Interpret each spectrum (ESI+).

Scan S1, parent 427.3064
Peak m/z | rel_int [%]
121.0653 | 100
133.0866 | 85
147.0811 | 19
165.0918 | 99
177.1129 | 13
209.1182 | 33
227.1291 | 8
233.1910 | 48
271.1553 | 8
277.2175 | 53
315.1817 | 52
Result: Tentatively CC(C)(C)CC(C)(C)c1ccc(OCCOCCOCCOCCOCCO)cc1 (C24H42O6, [M+H]+). Likely class: Benzene and substituted derivatives. Retention 364 s.
Chance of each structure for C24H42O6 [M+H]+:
- CC(C)(C)CC(C)(C)c1ccc(OCCOCCOCCOCCOCCO)cc1 69%
- CCCCCC(C)(C)c1ccc(OCCOCCOCCOCCOCCO)cc1 4%
- not listed 27%
Fragment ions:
- 121.0653 C8H9O+
- 147.0811 C10H11O+
- 165.0918 C10H13O2+
- 209.1182 C12H17O3+
- 227.1291 C12H19O4+
- 233.1910 C16H25O+
- 271.1553 C14H23O5+
- 277.2175 C18H29O2+
- 315.1817 C16H27O6+

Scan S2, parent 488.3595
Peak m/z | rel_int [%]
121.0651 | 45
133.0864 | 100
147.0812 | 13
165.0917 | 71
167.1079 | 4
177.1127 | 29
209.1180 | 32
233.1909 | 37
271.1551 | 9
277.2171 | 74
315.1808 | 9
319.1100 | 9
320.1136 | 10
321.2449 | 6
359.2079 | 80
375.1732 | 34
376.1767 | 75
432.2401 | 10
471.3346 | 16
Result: [M+NH4]+ of C26H46O7, probably CC(C)(C)CC(C)(C)c1ccc(OCCOCCOCCOCCOCCOCCO)cc1. Likely class: Benzene and substituted derivatives. Retention 366 s.
Chance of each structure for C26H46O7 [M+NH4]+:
- CC(C)(C)CC(C)(C)c1ccc(OCCOCCOCCOCCOCCOCCO)cc1 71%
- not listed 29%
Fragment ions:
- 121.0651 C8H9O+
- 147.0812 C10H11O+
- 165.0917 C10H13O2+
- 167.1079 C10H15O2+
- 209.1180 C12H17O3+
- 233.1909 C16H25O+ (piece *CCOc1ccc(C(C)(C)CC(C)(C)C)cc1)
- 271.1551 C14H23O5+
- 315.1808 C16H27O6+
- 359.2079 C18H31O7+ (piece *c1ccc(OCCOCCOCCOCCOCCOCCO)cc1)
- 471.3346 C26H47O7+

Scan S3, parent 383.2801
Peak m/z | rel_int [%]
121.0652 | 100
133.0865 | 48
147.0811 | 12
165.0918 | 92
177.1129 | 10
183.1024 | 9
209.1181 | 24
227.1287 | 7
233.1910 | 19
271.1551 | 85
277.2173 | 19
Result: [M+H]+ of C22H38O5, probably Triton X-45(n=4), CC(C)(C)CC(C)(C)c1ccc(OCCOCCOCCOCCO)cc1. Likely class: Benzene and substituted derivatives. Retention 369 s.
Chance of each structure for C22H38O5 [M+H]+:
- Triton X-45(n=4), CC(C)(C)CC(C)(C)c1ccc(OCCOCCOCCOCCO)cc1 75%
- not listed 25%
Fragment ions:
- 121.0652 C8H9O+
- 147.0811 C10H11O+
- 165.0918 C10H13O2+
- 183.1024 C10H15O3+
- 209.1181 C12H17O3+
- 227.1287 C12H19O4+
- 233.1910 C16H25O+ (piece *CCOc1ccc(C(C)(C)CC(C)(C)C)cc1)
- 271.1551 C14H23O5+ (piece *c1ccc(OCCOCCOCCOCCO)cc1)
- 277.2173 C18H29O2+ (piece *CCOCCOc1ccc(C(C)(C)CC(C)(C)C)cc1)

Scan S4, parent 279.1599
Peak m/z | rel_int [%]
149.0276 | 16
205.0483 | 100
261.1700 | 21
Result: Composition C16H23O4+; not identified further. This scan alone may not settle the call. Some main peaks are unassigned, so the spectrum may be mixed. Retention 370 s.

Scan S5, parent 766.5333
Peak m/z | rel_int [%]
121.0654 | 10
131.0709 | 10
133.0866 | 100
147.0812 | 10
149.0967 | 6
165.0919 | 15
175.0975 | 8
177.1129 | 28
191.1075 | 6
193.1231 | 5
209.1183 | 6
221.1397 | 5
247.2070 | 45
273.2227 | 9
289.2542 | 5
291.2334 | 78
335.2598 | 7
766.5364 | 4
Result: Tentatively CCCCCCCCCc1ccc(OCCOCCOCCOCCOCCOCCOCCOCCOCCOCCOCCOCCO)cc1 or a related isomer (C39H72O13, [M+NH4]+). Likely class: Phenol ethers. Retention 373 s.
Chance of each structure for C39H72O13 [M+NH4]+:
- CCCCCCCCCc1ccc(OCCOCCOCCOCCOCCOCCOCCOCCOCCOCCOCCOCCO)cc1 36%
- CCC(C)CCC(CC)c1ccc(OCCOCCOCCOCCOCCOCCOCCOCCOCCOCCOCCOCCO)cc1 4%
- CCCCCCC(C)(C)c1ccc(OCCOCCOCCOCCOCCOCCOCCOCCOCCOCCOCCOCCO)cc1 3%
- not listed 57%
Fragment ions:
- 121.0654 C8H9O+
- 131.0709 C6H11O3+
- 133.0866 C6H13O3+
- 147.0812 C10H11O+
- 149.0967 C10H13O+
- 165.0919 C10H13O2+
- 175.0975 C8H15O4+
- 177.1129 C8H17O4+
- 191.1075 C12H15O2+
- 193.1231 C12H17O2+
- 209.1183 C12H17O3+
- 221.1397 C10H21O5+
- 247.2070 C17H27O+
- 273.2227 C19H29O+
- 289.2542 C20H33O+
- 291.2334 C19H31O2+
- 335.2598 C21H35O3+
- 766.5364 C39H76NO13+ precursor

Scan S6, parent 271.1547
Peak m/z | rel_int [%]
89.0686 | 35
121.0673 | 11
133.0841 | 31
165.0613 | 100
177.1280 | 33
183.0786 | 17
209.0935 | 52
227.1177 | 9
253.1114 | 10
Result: Composition C14H23O5+; not identified further. This scan alone may not settle the call. Some main peaks are unassigned, so the spectrum may be mixed. Retention 374 s.

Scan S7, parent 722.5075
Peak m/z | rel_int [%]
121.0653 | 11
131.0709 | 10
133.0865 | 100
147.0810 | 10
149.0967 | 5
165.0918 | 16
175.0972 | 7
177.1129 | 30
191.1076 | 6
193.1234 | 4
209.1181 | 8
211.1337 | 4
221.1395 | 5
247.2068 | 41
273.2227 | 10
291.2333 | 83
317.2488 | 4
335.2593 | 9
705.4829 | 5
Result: Tentatively CCCCCCCCCc1ccc(OCCOCCOCCOCCOCCOCCOCCOCCOCCOCCOCCO)cc1 or a related isomer (C37H68O12, [M+NH4]+). Likely class: Phenol ethers. Retention 375 s.
Chance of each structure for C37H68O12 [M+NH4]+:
- CCCCCCCCCc1ccc(OCCOCCOCCOCCOCCOCCOCCOCCOCCOCCOCCO)cc1 39%
- CCCCCCC(C)(C)c1ccc(OCCOCCOCCOCCOCCOCCOCCOCCOCCOCCOCCO)cc1 5%
- CCC(C)CCC(CC)c1ccc(OCCOCCOCCOCCOCCOCCOCCOCCOCCOCCOCCO)cc1 5%
- CCCCCC(C)(CC)c1ccc(OCCOCCOCCOCCOCCOCCOCCOCCOCCOCCOCCO)cc1 4%
- not listed 47%
Fragment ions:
- 121.0653 C8H9O+
- 131.0709 C6H11O3+
- 133.0865 C6H13O3+
- 147.0810 C10H11O+
- 149.0967 C10H13O+
- 165.0918 C10H13O2+
- 175.0972 C8H15O4+
- 177.1129 C8H17O4+
- 191.1076 C12H15O2+
- 193.1234 C12H17O2+
- 209.1181 C12H17O3+
- 211.1337 C12H19O3+
- 221.1395 C10H21O5+
- 247.2068 C17H27O+
- 273.2227 C19H29O+
- 291.2333 C19H31O2+
- 317.2488 C21H33O2+
- 335.2593 C21H35O3+
- 705.4829 C37H69O12+

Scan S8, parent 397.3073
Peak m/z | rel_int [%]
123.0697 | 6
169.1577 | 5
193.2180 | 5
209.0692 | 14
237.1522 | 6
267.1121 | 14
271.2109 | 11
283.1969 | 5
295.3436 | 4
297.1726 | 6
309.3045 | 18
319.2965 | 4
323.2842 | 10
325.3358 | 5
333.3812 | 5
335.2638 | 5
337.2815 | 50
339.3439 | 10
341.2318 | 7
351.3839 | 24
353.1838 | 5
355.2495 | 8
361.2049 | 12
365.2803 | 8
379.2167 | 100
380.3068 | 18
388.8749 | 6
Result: Composition C22H41N2O4+; not identified further. This ion alone may not settle the call. Retention 376 s.

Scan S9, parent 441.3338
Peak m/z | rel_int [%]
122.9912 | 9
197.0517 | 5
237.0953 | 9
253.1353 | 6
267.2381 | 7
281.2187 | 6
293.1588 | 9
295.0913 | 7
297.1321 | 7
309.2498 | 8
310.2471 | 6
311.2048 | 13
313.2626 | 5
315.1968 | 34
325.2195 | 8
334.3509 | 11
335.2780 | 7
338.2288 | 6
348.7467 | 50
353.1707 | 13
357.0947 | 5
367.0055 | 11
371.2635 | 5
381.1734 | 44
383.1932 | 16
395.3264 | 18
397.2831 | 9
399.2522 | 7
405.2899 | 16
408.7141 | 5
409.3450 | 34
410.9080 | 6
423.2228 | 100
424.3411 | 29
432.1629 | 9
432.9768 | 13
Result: Composition C24H45N2O5+; not identified further. This ion alone may not settle the call. Some main peaks are unassigned, so the spectrum may be mixed. Retention 377 s.

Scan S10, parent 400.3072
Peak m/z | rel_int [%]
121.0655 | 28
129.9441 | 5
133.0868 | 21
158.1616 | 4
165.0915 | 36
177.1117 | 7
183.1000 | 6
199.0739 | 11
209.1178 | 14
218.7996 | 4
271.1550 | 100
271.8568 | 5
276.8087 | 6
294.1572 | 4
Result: Tentatively Triton X-45(n=4), CC(C)(C)CC(C)(C)c1ccc(OCCOCCOCCOCCO)cc1 (C22H38O5, [M+NH4]+). Retention 379 s.
Chance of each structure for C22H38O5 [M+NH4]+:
- Triton X-45(n=4), CC(C)(C)CC(C)(C)c1ccc(OCCOCCOCCOCCO)cc1 62%
- CCCCCC(C)(C)c1ccc(OCCOCCOCCOCCO)cc1 4%
- not listed 34%
Fragment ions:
- 121.0655 C8H9O+
- 165.0915 C10H13O2+
- 209.1178 C12H17O3+
- 271.1550 C14H23O5+

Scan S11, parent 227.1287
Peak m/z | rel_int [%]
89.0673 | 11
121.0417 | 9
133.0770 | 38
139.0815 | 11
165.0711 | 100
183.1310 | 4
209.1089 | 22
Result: Composition C12H19O4+; not identified further. This scan alone may not settle the call. Some main peaks are unassigned, so the spectrum may be mixed. Retention 380 s.

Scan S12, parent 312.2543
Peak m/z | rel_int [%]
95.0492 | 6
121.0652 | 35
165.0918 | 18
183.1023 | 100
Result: Tentatively NP-40, CC(C)(C)CC(C)(C)c1ccc(OCCOCCO)cc1 (C18H30O3, [M+NH4]+). Retention 381 s.
Chance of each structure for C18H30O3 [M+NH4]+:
- NP-40, CC(C)(C)CC(C)(C)c1ccc(OCCOCCO)cc1 50%
- not listed 50%
Fragment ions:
- 95.0492 C6H7O+
- 121.0652 C8H9O+
- 165.0918 C10H13O2+
- 183.1023 C10H15O3+

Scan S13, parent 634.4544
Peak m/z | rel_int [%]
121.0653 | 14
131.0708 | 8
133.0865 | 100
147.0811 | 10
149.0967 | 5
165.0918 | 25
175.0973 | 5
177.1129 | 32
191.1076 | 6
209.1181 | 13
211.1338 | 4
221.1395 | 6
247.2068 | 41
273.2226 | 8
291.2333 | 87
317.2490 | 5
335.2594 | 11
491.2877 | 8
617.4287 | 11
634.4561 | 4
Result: Tentatively Nonoxynol-9, CCCCCCCCCc1ccc(OCCOCCOCCOCCOCCOCCOCCOCCOCCO)cc1 (C33H60O10, [M+NH4]+). Likely class: Phenol ethers. Retention 382 s.
Chance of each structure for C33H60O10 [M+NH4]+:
- Nonoxynol-9, CCCCCCCCCc1ccc(OCCOCCOCCOCCOCCOCCOCCOCCOCCO)cc1 52%
- CCC(C)CCC(CC)c1ccc(OCCOCCOCCOCCOCCOCCOCCOCCOCCO)cc1 7%
- CCC(C)CC(C)(CC)c1ccc(OCCOCCOCCOCCOCCOCCOCCOCCOCCO)cc1 6%
- CCCCCCC(C)(C)c1ccc(OCCOCCOCCOCCOCCOCCOCCOCCOCCO)cc1 5%
- not listed 30%
Fragment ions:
- 121.0653 C8H9O+
- 131.0708 C6H11O3+
- 133.0865 C6H13O3+
- 147.0811 C10H11O+
- 149.0967 C10H13O+
- 165.0918 C10H13O2+
- 175.0973 C8H15O4+
- 177.1129 C8H17O4+
- 191.1076 C12H15O2+
- 209.1181 C12H17O3+
- 211.1338 C12H19O3+
- 221.1395 C10H21O5+
- 247.2068 C17H27O+
- 273.2226 C19H29O+
- 291.2333 C19H31O2+
- 317.2490 C21H33O2+
- 335.2594 C21H35O3+
- 491.2877 C24H43O10+
- 617.4287 C33H61O10+
- 634.4561 C33H64NO10+ precursor

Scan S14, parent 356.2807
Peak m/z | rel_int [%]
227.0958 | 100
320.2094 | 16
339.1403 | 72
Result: Best ion formula, uncertain: C20H38NO4+. Some main peaks are unassigned, so the spectrum may be mixed. Retention 385 s.

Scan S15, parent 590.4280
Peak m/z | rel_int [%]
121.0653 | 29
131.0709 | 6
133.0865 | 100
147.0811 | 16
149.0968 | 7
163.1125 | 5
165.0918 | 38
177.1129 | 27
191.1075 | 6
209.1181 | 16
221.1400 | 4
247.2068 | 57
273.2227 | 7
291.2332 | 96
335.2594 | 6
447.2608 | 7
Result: Tentatively CCCCCCCCCc1ccc(OCCOCCOCCOCCOCCOCCOCCOCCO)cc1 or a related isomer (C31H56O9, [M+NH4]+). Retention 387 s.
Chance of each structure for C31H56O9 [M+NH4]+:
- CCCCCCCCCc1ccc(OCCOCCOCCOCCOCCOCCOCCOCCO)cc1 32%
- CCCCCCC(C)(C)c1ccc(OCCOCCOCCOCCOCCOCCOCCOCCO)cc1 6%
- CCC(C)CCC(CC)c1ccc(OCCOCCOCCOCCOCCOCCOCCOCCO)cc1 4%
- CCCCC(CCCC)c1ccc(OCCOCCOCCOCCOCCOCCOCCOCCO)cc1 4%
- CCCCCC(C)(CC)c1ccc(OCCOCCOCCOCCOCCOCCOCCOCCO)cc1 3%
- not listed 51%
Fragment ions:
- 121.0653 C8H9O+
- 131.0709 C6H11O3+
- 147.0811 C10H11O+
- 149.0968 C10H13O+
- 163.1125 C11H15O+
- 165.0918 C10H13O2+
- 191.1075 C12H15O2+
- 209.1181 C12H17O3+
- 247.2068 C17H27O+
- 273.2227 C19H29O+
- 291.2332 C19H31O2+
- 447.2608 C22H39O9+

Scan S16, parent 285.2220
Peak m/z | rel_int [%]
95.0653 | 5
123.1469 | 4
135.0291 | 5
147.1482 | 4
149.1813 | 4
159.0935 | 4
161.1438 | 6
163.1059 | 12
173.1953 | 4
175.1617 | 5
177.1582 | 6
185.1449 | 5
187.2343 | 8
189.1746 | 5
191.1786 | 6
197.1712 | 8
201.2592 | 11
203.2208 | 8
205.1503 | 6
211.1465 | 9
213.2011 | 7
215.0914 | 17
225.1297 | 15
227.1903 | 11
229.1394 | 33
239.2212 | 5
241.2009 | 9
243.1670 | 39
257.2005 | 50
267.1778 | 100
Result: Composition C20H29O+; not identified further. This scan alone may not settle the call. Retention 390 s.

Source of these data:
Instrument: LTQ Velos ETD
Method: lipidomics LC-MS/MS positive mode
Run type: pooled QC
Data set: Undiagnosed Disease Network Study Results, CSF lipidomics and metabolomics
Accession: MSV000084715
